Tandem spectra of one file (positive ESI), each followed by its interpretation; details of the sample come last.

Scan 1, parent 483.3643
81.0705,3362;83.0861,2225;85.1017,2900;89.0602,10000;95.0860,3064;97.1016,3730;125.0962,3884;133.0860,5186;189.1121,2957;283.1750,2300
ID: Tentative composition C35H47O+. Possibly formed in the source. It comes off at 5.9 min.

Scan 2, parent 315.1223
105.0339,1824 [C7H5O+];149.0597,10000 [C9H9O2+];150.0630,1123
ID: Likely Diethylene glycol dibenzoate, O=C(OCCOCCOC(=O)c1ccccc1)c1ccccc1 or a close isomer (C18H18O5, [M+H]+). Confidence 0.89. It comes off at 5.9 min.
Possible structures for C18H18O5 [M+H]+ (probability): 0.42 Diethylene glycol dibenzoate, O=C(OCCOCCOC(=O)c1ccccc1)c1ccccc1 | 0.58 not listed

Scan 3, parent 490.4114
81.0705,3066 [C6H9+];95.0860,3125 [C7H11+];97.1016,4077 [C7H13+];109.1015,2805 [C8H13+];125.0962,4346;217.1433,7573 [C11H21O4+];313.2735,10000 [C19H37O3+];314.2769,2537;455.3730,9800 [C27H51O5+ (H2O + NH3 lost)];456.3763,3821
ID: Tentative composition C27H56NO6+. It comes off at 5.9 min.

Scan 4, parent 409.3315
81.0704,5605 [C6H9+];85.1017,10000 [C6H13+];95.0496,5083 [C6H7O+];95.0860,5137 [C7H11+];111.0807,5728 [C7H11O+];151.0753,9839 [C9H11O2+];153.0931,3857;165.0910,8389 [C10H13O2+];177.0911,7861 [C11H13O2+];179.1091,4255
ID: C25H45O4+; most likely C25H44O4 as [M+H]+. No structure assigned. Confidence 0.77. It comes off at 5.9 min.

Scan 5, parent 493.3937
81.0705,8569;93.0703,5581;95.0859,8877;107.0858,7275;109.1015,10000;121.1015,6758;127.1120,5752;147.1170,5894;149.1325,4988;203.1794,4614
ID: By mass alone: 149.1325 C11H17+, 147.1170 C11H15+, 127.1120 C8H15O+, 109.1015 C8H13+, 107.0858 C8H11+, 95.0859 C7H11+, 93.0703 C7H9+, 81.0705 C6H9+. Formula: undetermined. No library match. It comes off at 5.9 min.

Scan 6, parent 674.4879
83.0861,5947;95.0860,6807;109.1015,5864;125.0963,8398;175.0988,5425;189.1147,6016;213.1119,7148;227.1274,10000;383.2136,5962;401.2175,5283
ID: By mass alone: 109.1015 C8H13+, 95.0860 C7H11+, 83.0861 C6H11+. Formula: undetermined. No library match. It comes off at 5.9 min.

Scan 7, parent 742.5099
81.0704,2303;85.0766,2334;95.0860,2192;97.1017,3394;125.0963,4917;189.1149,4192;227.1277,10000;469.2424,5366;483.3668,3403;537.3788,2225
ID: By mass alone: 97.1017 C7H13+, 95.0860 C7H11+, 85.0766 C4H9N2+, 81.0704 C6H9+. Formula: undetermined. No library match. It comes off at 5.9 min.

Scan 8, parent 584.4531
81.0705,7446 [C6H9+];89.0603,6162;93.0704,5894 [C7H9+];95.0860,6323 [C7H11+];107.0872,5420;109.1015,3867 [C8H13+];111.0808,4988 [C7H11O+];119.0872,4065;149.0962,4932;153.0911,10000
ID: C33H62NO7+; most likely C33H58O7 as [M+NH4]+. No structure assigned. Confidence 0.84. It comes off at 6.0 min.

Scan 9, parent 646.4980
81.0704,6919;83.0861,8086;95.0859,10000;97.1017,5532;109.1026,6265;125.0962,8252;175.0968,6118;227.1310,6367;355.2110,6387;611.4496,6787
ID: By mass alone: 97.1017 C7H13+, 95.0859 C7H11+, 83.0861 C6H11+, 81.0704 C6H9+. Formula: undetermined. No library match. It comes off at 6.0 min.

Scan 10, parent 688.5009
95.0860,1685 [C7H11+];97.1016,3782 [C7H13+];109.1028,1794;125.0963,5630;189.1121,5161 [C9H17O4+];227.1277,10000 [C12H19O4+];397.2221,4355;415.2328,2910 [C21H35O8+];483.3680,3999 [C28H51O6+];653.4623,2517 [C37H65O9+ (H2O + NH3 lost)]
ID: Tentative composition C37H70NO10+. It comes off at 6.0 min.

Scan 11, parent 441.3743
81.0713,6021;93.0704,4482 [C7H9+];95.0860,10000 [C7H11+];107.0860,5342 [C8H11+];109.1016,9595 [C8H13+];121.1015,6416;123.1170,5234 [C9H15+];133.1013,5303;135.1170,4658 [C10H15+];405.3518,5469 [C30H45+ (2 H2O lost)]
ID: C30H49O2+; most likely C30H48O2 as [M+H]+. No structure assigned. Class: Prenol lipids. Confidence 0.81. It comes off at 6.0 min.
Possible structures for C30H48O2 [M+H]+ (probability): 0.08 allobetulone, CC1(C)CCC23CCC4(C)C(CCC5C6(C)CCC(=O)C(C)(C)C6CCC54C)C2C1OC3 | 0.06 Canophyllal, CC1C(=O)CCC2C1(C)CCC1C2(C)CCC2(C)C3CC(C)(C)CCC3(C=O)CCC12C | 0.86 not listed

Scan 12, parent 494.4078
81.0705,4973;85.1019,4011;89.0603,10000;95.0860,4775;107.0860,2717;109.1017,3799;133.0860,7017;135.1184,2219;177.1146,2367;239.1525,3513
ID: By mass alone: 109.1017 C8H13+, 107.0860 C8H11+, 95.0860 C7H11+, 89.0603 C4H9O2+, 85.1019 C6H13+, 81.0705 C6H9+. Commonly read as 89.0603 (polyethylene glycol unit), though other structures fit. Formula: undetermined. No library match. It comes off at 6.0 min.

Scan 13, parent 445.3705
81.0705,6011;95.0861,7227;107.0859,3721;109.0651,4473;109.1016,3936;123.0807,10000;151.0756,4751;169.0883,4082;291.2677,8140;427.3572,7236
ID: By mass alone: 151.0756 C9H11O2+, 109.1016 C8H13+, 109.0651 C7H9O+, 107.0859 C8H11+, 95.0861 C7H11+, 81.0705 C6H9+. Formula: undetermined. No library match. It comes off at 6.0 min.

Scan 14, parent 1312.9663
81.0713,661;87.0446,1708 [C4H7O2+];97.0662,701;99.0808,1992 [C6H11O+];101.0965,1047 [C6H13O+];115.0756,3489 [C6H11O2+];117.0913,10000 [C6H13O2+];157.1245,1277;175.1330,4089 [C9H19O3+];233.1781,1561 [C15H23NO+•]
ID: Tentatively CC(O)COC(C)COC(C)COC(C)COC(C)COC(C)COC(C)COC(C)COC(C)COC(C)COC(C)COC(C)COC(C)COC(C)COC(C)COC(C)COC(C)COC(C)COC(C)COC(C)COC(C)COC(C)CO (C66H134O23, [M+NH4]+). Confidence 0.63. It comes off at 6.0 min.
Possible structures for C66H134O23 [M+NH4]+ (probability): 0.63 CC(O)COC(C)COC(C)COC(C)COC(C)COC(C)COC(C)COC(C)COC(C)COC(C)COC(C)COC(C)COC(C)COC(C)COC(C)COC(C)COC(C)COC(C)COC(C)COC(C)COC(C)COC(C)CO | 0.37 not listed

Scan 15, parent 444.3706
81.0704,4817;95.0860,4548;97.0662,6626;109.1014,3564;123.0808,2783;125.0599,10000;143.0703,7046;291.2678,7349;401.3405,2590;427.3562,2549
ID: By mass alone: 143.0703 C7H11O3+, 125.0599 C7H9O2+, 109.1014 C8H13+, 95.0860 C7H11+, 81.0704 C6H9+. Formula: undetermined. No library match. It comes off at 6.0 min.

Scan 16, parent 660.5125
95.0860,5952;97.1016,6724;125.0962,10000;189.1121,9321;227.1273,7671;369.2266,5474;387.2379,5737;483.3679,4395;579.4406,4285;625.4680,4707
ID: By mass alone: 97.1016 C7H13+, 95.0860 C7H11+. Formula: undetermined. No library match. It comes off at 6.0 min.

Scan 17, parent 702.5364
81.0704,1694 [C6H9+];85.1017,2576 [C6H13+];89.0602,10000 [C4H9O2+];95.0860,1959 [C7H11+];97.1016,2069 [C7H13+];107.0859,1763 [C8H11+];109.1015,1600 [C8H13+];125.0978,1934;133.0861,6558;177.1121,2449 [C8H17O4+]
ID: Tentative composition C35H76NO12+. Confidence 0.70. It comes off at 6.0 min.
Possible structures for C35H72O12 [M+NH4]+ (probability): 0.15 CCCCCCCCCCCCCOCCOCCOCCOCCOCCOCCOCCOCCOCCOCCOCCO | 0.85 not listed

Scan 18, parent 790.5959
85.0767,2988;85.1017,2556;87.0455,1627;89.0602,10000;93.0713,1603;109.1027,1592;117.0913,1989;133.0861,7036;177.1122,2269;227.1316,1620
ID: By mass alone: 117.0913 C6H13O2+, 89.0602 C4H9O2+, 85.1017 C6H13+, 85.0767 C4H9N2+. Commonly read as 89.0602 (polyethylene glycol unit), though other structures fit. Formula: undetermined. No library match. It comes off at 6.0 min.

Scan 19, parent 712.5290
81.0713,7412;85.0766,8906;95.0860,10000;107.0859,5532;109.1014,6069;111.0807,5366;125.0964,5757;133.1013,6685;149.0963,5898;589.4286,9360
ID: By mass alone: 111.0807 C7H11O+, 109.1014 C8H13+, 107.0859 C8H11+, 95.0860 C7H11+, 85.0766 C4H9N2+. Formula: undetermined. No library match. It comes off at 6.1 min.

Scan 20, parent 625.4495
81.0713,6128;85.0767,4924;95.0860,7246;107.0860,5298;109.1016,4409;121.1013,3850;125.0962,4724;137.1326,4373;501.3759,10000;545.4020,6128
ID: By mass alone: 137.1326 C10H17+, 109.1016 C8H13+, 107.0860 C8H11+, 95.0860 C7H11+, 85.0767 C4H9N2+. Formula: undetermined. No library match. It comes off at 6.1 min.

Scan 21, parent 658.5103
81.0713,2426;85.1017,3071 [C6H13+];89.0602,10000 [C4H9O2+];95.0860,3203 [C7H11+];97.1017,2174 [C7H13+];109.1015,2407 [C8H13+];133.0860,7505;177.1124,2446 [C8H17O4+];227.1311,2781 [C15H17NO+•];579.4388,2930
ID: Tentative composition C33H72NO11+. Confidence 0.75. It comes off at 6.1 min.

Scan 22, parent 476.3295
235.0515,2915 [C12H12O3P+];236.0558,472;291.1141,5200 [C16H20O3P+];292.1177,984;347.1769,10000 [C20H28O3P+];348.1805,2544;403.2406,3835 [C24H36O3P+ (C4H11N lost)];404.2431,1361;459.3032,1827 [C28H44O3P+ (NH3 lost)];460.3074,614
ID: Tentatively bis(2,4-ditert-butylphenyl) hydrogen phosphite, CC(C)(C)c1ccc(OP(O)Oc2ccc(C(C)(C)C)cc2C(C)(C)C)c(C(C)(C)C)c1 (C28H43O3P, [M+NH4]+). Class: Benzene and substituted derivatives. Confidence 0.58. It comes off at 6.1 min.
Possible structures for C28H43O3P [M+NH4]+ (probability): 0.58 bis(2,4-ditert-butylphenyl) hydrogen phosphite, CC(C)(C)c1ccc(OP(O)Oc2ccc(C(C)(C)C)cc2C(C)(C)C)c(C(C)(C)C)c1 | 0.42 not listed

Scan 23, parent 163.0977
81.0453,3184 [C4H5N2+ (C4H6N2 lost)];82.0531,3030;83.0246,1719;105.0339,10000;106.0372,861;122.0716,2925 [C6H8N3+ (C2H3N lost)];123.0795,2898;124.0875,1387 [C6H10N3+ (C2HN lost)];140.0818,979;163.0975,3174 [precursor]
ID: Ion formula C8H11N4+; adduct and structure open. Confidence 1.00. It comes off at 6.1 min.

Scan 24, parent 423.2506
81.0712,506;89.0612,579;152.9948,1943 [C3H6O5P+];162.9791,1860 [C4H4O5P+];180.9897,10000 [C4H6O6P+];181.9958,546;189.0078,415;199.0002,723 [C4H8O7P+];237.0523,1576 [C8H14O6P+];311.1305,474
ID: Tentative composition C20H40O7P+. Confidence 0.62. It comes off at 6.1 min.
Possible structures for C20H39O7P [M+H]+ (probability): 0.36 dibutyl 2-dibutoxyphosphorylbutanedioate, CCCCOC(=O)CC(C(=O)OCCCC)P(=O)(OCCCC)OCCCC | 0.64 not listed

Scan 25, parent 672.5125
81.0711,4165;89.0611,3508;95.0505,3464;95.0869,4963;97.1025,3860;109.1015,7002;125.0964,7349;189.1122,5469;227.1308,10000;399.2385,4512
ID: By mass alone: 109.1015 C8H13+. Formula: undetermined. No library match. It comes off at 6.2 min.

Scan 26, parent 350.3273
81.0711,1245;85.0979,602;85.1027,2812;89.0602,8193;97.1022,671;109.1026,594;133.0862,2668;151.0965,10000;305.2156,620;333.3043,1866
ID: By mass alone: 151.0965 C6H15O4+, 89.0602 C4H9O2+. Commonly read as 89.0602 (polyethylene glycol unit), though other structures fit. Formula: undetermined. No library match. It comes off at 6.2 min.

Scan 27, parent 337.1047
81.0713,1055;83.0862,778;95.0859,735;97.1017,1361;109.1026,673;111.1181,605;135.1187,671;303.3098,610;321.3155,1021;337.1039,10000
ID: Ion formula C18H18NaO5+; adduct and structure open. This ion alone may not settle the call. It comes off at 6.3 min.

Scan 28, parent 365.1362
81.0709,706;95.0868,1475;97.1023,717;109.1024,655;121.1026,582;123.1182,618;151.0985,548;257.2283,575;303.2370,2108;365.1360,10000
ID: Ion formula C20H22NaO5+; adduct and structure open. This ion alone may not settle the call. It comes off at 6.3 min.

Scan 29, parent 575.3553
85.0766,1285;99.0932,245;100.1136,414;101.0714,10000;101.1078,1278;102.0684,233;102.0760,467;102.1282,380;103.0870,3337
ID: By mass alone: 103.0870 C4H11N2O+, 101.1078 C5H13N2+, 101.0714 C4H9N2O+, 85.0766 C4H9N2+. Candidate ion formulas, none certain: C29H47N6O6+ 0.10. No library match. It comes off at 6.4 min.

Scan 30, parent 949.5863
251.0466,4514 [C12H12O4P+];252.0497,552;307.1091,6001 [C16H20O4P+];308.1124,963;363.1717,10000 [C20H28O4P+];364.1750,2069;419.2343,4041 [C24H36O4P+];420.2376,1055;475.2968,1372;476.2997,404
ID: Tentative composition C56H87O8P2+. Confidence 0.68. It comes off at 6.4 min.
Possible structures for C28H43O4P [2M+H]+ (probability): 0.30 bis(2,4-ditert-butylphenyl) hydrogen phosphate, CC(C)(C)c1ccc(OP(=O)(O)Oc2ccc(C(C)(C)C)cc2C(C)(C)C)c(C(C)(C)C)c1 | 0.70 not listed

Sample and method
Sample origin: Homo sapiens
Instrument: Q Exactive
Preparation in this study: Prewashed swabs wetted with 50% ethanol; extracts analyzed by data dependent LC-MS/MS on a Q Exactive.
Run details: material: skin and surface swab; extract: 50% ethanol swab
Dataset: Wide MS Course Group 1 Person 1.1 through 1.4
